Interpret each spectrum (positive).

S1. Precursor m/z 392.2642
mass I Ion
88.112 100 C5H14N+
97.065 70 C6H9O+
99.045 34 C5H7O2+
111.080 49 C7H11O+
113.060 58 C6H9O2+
115.075 39 C6H11O2+
149.023 71 C8H5O3+
234.012 34
Best ion formula, uncertain: C19H38NO7+. The spectrum may be mixed. Observed at 1.7 min. Energy setting: 30.

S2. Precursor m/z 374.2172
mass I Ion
74.096 64 C4H12N+
88.112 100 C5H14N+
94.041 52 C6H6O+•
180.070 50
255.249 45
285.763 44
Best ion formula, uncertain: C18H32NO7+. This scan alone may not settle the call. The spectrum may be mixed. Observed at 1.7 min. Energy setting: 30.

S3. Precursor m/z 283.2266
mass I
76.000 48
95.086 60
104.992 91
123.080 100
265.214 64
Best ion formula, uncertain: C17H31O3+. This scan alone may not settle the call. The spectrum may be mixed. Observed at 1.7 min. Energy setting: 30.

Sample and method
Source: Caenorhabditis elegans
Acquired on: Thermo Orbitrap ID-X Tribrid
This injection: medium: NGM plates with OP50, 51 mM NaCl; method: positive mode lipidomics, C18; material: whole worms (day 1 adults); time: day 1 adult; genotype: osm-8(dr170) mutant; chromatography: Reversed phase; Thermo Accucore Vanquish C18+ UHPLC (100 x 2.1mm, 1.5um)
Title: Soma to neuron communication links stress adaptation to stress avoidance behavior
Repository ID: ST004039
